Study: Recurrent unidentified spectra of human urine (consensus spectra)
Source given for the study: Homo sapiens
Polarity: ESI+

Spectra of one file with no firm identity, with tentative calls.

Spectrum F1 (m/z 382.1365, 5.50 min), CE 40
- 136.062:100% [C5H6N5+]
- 134.060:1%
- 226.039:1%
Result: Best ion formula, uncertain: C15H20N5O7+. Confidence 0.64.

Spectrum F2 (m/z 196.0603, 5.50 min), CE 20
- 121.029:100% [C7H5O2+ (C2H5NO2 lost)]
- 89.060:2%
- 90.063:2%
- 111.044:1%
Result: Best ion formula, uncertain: C9H10NO4+. Confidence 0.61.

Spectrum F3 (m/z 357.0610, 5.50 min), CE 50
- 84.045:100% [C4H6NO+]
- 130.050:68% [C5H8NO3+]
- 116.017:42% [C4H6NOS+]
- 162.022:40% [C5H8NO3S+ (C6H13NO2S2 lost)]
- 84.081:30% [C5H10N+]
- 129.102:29% [C6H13N2O+]
- 56.050:29% [C3H6N+]
- 120.045:27% [C7H6NO+]
- 120.996:24% [C3H5O3S+]
- 99.068:22%
- 134.060:13% [C8H8NO+]
- 119.053:12% [C5H11OS+]
- 74.024:10% [C2H4NO2+]
- 72.081:10% [C4H10N+]
- 114.037:10% [C5H8NS+]
- 55.054:9% [C4H7+]
- 74.006:8% [C2H4NS+]
- 120.012:8% [C3H6NO2S+]
- 70.065:7% [C4H8N+]
- 190.075:6%
- 98.060:6% [C5H8NO+]
- 88.039:6% [C3H6NO2+]
Result: C11H21N2O5S3+; most likely C11H20N2O5S3 as [M+H]+. No structure assigned. Class: Carboxylic acids and derivatives. This scan alone may not settle the call. Confidence 0.85.

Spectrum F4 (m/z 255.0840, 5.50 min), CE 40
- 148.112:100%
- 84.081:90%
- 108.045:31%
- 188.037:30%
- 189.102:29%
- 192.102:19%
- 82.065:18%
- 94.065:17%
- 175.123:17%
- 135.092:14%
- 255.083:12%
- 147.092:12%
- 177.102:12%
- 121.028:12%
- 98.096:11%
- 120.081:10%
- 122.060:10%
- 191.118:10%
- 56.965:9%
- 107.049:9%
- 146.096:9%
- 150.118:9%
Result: Small ions: 147.092 C9H11N2+, 135.092 C8H11N2+, 122.060 C7H8NO+, 120.081 C8H10N+, 108.045 C6H6NO+, 94.065 C6H8N+, 84.081 C5H10N+, 82.065 C5H8N+. Possible markers: 84.081 (lysine or pipecolate immonium).

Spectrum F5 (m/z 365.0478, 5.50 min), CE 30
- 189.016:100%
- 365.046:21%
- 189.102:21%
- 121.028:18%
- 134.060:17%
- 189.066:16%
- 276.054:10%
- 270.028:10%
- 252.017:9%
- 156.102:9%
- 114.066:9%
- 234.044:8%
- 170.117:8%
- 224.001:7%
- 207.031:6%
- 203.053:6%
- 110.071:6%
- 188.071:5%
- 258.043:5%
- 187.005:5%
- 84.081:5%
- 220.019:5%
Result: Neutral losses: C6H8O6 to 189.016. Small ions: 156.102 C8H14NO2+, 134.060 C8H8NO+, 121.028 C7H5O2+, 114.066 C4H8N3O+, 110.071 C5H8N3+.

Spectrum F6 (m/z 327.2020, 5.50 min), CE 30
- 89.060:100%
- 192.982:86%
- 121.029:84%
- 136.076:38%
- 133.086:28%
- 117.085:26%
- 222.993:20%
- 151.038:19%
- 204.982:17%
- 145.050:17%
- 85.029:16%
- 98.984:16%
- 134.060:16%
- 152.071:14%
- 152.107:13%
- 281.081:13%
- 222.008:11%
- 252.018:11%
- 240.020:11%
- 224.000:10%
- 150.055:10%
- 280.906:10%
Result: [M+H]+ of C14H30O8; best candidate, uncertain: heptaethylene glycol, OCCOCCOCCOCCOCCOCCOCCO.

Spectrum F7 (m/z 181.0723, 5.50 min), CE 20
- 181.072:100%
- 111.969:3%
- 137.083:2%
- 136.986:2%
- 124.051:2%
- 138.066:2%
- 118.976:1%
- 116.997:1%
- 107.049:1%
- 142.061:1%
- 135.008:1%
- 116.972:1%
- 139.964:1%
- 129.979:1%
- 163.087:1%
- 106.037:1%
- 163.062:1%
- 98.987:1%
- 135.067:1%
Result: C7H9N4O2+; most likely C7H8N4O2 as [M+H]+. No structure assigned.

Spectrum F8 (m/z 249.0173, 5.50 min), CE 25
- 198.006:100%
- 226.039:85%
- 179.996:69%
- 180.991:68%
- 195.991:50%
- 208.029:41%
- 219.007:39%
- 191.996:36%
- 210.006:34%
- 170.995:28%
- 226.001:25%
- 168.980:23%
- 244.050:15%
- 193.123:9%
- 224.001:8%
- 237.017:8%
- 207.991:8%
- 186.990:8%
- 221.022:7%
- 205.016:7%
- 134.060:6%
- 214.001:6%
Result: Neutral losses: CH2O to 219.007.
